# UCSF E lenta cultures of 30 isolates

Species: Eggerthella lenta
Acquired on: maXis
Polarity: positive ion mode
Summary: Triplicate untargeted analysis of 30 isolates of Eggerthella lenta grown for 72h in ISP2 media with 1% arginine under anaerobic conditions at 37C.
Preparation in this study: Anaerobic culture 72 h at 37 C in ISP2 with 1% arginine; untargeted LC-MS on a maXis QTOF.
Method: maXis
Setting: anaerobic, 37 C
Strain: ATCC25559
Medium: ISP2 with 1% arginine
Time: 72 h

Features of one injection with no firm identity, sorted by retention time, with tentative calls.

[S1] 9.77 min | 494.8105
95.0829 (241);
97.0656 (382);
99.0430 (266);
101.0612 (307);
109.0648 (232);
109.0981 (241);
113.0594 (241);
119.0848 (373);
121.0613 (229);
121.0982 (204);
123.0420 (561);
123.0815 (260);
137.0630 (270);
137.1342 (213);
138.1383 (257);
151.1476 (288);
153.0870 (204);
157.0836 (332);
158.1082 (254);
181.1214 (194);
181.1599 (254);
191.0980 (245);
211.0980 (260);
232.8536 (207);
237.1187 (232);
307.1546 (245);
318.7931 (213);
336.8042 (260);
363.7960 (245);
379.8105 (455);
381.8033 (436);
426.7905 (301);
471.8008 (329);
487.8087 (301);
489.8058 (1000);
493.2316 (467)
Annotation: Small ions: 151.1476 C11H19+, 123.0815 C8H11O+, 97.0656 C6H9O+. No formula scored well. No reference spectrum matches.

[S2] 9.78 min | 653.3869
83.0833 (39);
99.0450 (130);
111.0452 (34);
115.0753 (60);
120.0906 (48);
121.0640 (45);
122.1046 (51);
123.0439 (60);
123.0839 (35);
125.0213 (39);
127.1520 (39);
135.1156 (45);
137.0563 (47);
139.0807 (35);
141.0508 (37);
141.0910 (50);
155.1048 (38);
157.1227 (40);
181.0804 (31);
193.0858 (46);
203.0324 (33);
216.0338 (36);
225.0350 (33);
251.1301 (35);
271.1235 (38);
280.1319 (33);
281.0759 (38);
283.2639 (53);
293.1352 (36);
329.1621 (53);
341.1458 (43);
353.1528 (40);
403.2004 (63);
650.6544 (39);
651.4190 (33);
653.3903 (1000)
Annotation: Small ions: 111.0452 C6H7O2+, 99.0450 C5H7O2+. No formula scored well. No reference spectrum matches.

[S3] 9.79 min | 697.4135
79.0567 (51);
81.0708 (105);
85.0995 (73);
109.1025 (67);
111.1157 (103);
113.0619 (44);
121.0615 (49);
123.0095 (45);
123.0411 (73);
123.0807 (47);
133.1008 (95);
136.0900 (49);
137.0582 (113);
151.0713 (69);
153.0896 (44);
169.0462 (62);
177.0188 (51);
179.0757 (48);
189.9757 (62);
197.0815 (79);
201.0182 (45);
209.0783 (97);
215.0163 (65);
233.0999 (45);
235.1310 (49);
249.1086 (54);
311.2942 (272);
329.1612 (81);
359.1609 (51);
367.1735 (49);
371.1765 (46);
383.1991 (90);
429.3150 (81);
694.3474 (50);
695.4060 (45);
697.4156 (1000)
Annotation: Small ions: 133.1008 C10H13+, 81.0708 C6H9+. No formula scored well. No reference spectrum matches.

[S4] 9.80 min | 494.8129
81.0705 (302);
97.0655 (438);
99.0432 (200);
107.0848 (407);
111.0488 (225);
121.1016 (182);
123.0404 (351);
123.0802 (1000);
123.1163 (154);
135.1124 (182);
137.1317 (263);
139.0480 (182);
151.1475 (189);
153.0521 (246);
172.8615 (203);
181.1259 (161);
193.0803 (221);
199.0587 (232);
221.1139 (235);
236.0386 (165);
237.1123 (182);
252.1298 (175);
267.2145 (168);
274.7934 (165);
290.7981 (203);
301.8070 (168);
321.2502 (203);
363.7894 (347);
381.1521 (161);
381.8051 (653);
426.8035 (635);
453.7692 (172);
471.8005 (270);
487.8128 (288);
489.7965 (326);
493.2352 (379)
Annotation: Small ions: 135.1124 C5H15N2O2+, 123.1163 C9H15+, 121.1016 C9H13+, 97.0655 C6H9O+, 81.0705 C6H9+. No formula scored well. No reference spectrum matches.

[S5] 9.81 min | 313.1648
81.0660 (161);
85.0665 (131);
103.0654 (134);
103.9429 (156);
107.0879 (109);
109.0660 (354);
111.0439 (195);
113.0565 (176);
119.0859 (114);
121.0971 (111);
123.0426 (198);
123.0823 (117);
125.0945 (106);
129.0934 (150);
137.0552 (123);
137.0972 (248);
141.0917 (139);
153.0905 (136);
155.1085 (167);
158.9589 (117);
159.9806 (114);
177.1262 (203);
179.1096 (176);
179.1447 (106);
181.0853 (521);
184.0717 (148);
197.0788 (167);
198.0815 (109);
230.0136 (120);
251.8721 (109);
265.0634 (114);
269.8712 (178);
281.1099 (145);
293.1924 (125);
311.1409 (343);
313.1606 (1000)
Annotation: Small ions: 141.0917 C8H13O2+, 137.0972 C9H13O+, 121.0971 C4H13N2O2+, 119.0859 C9H11+. No formula scored well. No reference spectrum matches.

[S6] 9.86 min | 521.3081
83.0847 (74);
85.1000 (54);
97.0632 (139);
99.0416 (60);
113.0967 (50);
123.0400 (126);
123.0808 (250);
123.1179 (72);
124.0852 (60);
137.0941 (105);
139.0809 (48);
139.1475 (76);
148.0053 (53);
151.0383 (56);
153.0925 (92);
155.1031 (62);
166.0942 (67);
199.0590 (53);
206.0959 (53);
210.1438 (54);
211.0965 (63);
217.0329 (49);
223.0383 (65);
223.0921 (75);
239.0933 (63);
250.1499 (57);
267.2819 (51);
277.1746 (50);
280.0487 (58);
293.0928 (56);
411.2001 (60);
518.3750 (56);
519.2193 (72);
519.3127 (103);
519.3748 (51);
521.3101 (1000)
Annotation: Small ions: 139.1475 C10H19+, 123.1179 C9H15+, 113.0967 C7H13O+, 83.0847 C6H11+. No formula scored well. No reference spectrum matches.

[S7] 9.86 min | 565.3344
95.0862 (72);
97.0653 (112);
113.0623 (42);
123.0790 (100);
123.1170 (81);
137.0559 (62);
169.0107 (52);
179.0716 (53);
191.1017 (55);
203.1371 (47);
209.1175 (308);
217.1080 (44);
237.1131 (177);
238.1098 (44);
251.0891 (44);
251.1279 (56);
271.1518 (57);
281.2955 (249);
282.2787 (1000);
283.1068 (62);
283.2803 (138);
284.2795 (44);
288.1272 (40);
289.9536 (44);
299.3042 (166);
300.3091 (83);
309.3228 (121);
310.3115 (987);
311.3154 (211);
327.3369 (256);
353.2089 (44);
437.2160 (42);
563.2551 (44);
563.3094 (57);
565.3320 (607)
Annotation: Small ions: 123.1170 C9H15+, 97.0653 C6H9O+, 95.0862 C7H11+. No formula scored well. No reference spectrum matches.

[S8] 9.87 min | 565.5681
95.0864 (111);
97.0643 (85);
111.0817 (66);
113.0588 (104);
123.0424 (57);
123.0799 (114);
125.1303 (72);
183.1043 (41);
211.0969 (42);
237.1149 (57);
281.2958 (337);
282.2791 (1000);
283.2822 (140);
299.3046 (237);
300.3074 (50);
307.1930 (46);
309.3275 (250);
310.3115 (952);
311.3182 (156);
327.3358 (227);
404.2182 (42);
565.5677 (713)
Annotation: [M+H]+ of C36H72N2O2; probably N-[2-(hexadecanoylamino)ethyl]octadecanamide, CCCCCCCCCCCCCCCCCC(=O)NCCNC(=O)CCCCCCCCCCCCCCC or a near isomer.
Structure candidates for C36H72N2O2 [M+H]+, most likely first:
  N-[2-(hexadecanoylamino)ethyl]octadecanamide, CCCCCCCCCCCCCCCCCC(=O)NCCNC(=O)CCCCCCCCCCCCCCC 71%
  other 29%
Peak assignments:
  565.5677 = C36H73N2O2+ (precursor)
  327.3358 = C20H43N2O+
  310.3115 = C20H40NO+
  309.3275 = C20H41N2+
  299.3046 = C18H39N2O+
  282.2791 = C18H36NO+
  281.2958 = C18H37N2+
  123.0799 = C8H11O+
  97.0643 = C6H9O+
  95.0864 = C7H11+

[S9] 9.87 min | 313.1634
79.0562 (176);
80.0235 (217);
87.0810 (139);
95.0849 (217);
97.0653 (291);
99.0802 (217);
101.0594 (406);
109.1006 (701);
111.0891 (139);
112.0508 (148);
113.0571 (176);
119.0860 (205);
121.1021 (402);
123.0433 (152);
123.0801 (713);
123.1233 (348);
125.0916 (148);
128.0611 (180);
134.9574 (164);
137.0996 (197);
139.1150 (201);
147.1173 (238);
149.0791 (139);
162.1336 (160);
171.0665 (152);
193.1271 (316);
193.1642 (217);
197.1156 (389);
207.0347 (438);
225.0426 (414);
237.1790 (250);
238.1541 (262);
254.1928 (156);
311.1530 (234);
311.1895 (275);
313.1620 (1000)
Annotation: Small ions: 147.1173 C11H15+, 121.1021 C9H13+, 119.0860 C9H11+, 109.1006 C8H13+, 97.0653 C6H9O+, 95.0849 C7H11+, 87.0810 C5H11O+, 80.0235 C3H2N3+. No formula scored well. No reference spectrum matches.

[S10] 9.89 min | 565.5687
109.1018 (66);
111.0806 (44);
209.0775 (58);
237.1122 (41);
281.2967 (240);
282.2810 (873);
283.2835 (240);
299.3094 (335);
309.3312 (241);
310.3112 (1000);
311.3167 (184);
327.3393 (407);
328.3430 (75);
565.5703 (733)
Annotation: [M+H]+ of C36H72N2O2; probably N-[2-(hexadecanoylamino)ethyl]octadecanamide, CCCCCCCCCCCCCCCCCC(=O)NCCNC(=O)CCCCCCCCCCCCCCC or a near isomer.
Structure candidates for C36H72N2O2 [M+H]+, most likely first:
  N-[2-(hexadecanoylamino)ethyl]octadecanamide, CCCCCCCCCCCCCCCCCC(=O)NCCNC(=O)CCCCCCCCCCCCCCC 72%
  other 28%
Peak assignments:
  565.5703 = C36H73N2O2+ (precursor)
  327.3393 = C20H43N2O+
  310.3112 = C20H40NO+
  282.2810 = C18H36NO+
  281.2967 = C18H37N2+
  111.0806 = C7H11O+
  109.1018 = C8H13+

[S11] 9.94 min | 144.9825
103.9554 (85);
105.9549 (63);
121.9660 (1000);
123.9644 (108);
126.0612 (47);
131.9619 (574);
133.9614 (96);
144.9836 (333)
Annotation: Reads as inorganic or metal-containing ion.

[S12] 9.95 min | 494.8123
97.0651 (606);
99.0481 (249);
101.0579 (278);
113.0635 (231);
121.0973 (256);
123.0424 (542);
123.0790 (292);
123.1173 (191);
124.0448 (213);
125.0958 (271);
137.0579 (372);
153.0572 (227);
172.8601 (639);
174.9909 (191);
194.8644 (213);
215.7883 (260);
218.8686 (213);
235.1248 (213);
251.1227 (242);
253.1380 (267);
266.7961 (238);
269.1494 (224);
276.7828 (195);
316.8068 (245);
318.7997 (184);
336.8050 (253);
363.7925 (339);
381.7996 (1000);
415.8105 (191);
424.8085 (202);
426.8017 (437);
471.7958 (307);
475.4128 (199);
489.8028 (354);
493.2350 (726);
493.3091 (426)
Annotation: Small ions: 123.1173 C9H15+, 121.0973 C4H13N2O2+. No formula scored well. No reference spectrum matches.

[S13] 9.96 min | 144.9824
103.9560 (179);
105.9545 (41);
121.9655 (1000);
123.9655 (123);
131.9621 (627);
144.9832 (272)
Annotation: Reads as inorganic or metal-containing ion.

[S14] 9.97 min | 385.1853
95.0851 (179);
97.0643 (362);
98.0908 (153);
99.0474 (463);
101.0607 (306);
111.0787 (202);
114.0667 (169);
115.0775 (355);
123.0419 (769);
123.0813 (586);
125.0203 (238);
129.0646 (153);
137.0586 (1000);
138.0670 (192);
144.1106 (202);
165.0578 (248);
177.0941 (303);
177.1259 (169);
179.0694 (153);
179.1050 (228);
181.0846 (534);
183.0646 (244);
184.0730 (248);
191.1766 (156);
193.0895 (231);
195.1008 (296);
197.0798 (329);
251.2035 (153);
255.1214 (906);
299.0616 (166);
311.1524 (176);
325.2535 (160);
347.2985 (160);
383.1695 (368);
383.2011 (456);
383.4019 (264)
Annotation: Small ions: 123.0813 C8H11O+, 101.0607 C5H9O2+, 95.0851 C7H11+. No formula scored well. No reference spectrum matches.

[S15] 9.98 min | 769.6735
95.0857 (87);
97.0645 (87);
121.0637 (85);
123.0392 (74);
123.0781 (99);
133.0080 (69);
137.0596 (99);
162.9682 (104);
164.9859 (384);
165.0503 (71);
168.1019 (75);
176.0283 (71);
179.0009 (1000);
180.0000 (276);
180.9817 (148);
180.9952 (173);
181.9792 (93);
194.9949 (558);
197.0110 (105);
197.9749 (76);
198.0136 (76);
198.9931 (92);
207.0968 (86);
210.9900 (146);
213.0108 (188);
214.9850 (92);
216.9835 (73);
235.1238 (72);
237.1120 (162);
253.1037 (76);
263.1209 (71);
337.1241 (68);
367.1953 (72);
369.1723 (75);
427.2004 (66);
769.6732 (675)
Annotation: Small ions: 95.0857 C7H11+. No formula scored well. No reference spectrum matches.

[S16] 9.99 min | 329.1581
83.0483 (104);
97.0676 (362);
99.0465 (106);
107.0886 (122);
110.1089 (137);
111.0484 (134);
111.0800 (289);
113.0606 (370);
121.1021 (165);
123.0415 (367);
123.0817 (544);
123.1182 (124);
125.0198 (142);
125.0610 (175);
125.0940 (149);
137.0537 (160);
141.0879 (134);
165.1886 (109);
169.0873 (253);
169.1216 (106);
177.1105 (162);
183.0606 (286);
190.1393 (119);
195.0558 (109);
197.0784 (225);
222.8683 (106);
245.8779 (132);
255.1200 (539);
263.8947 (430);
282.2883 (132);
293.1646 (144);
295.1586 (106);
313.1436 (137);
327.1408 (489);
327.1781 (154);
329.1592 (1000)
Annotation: Best ion formula, uncertain: C14H26NaO7+. This ion alone may not settle the call.
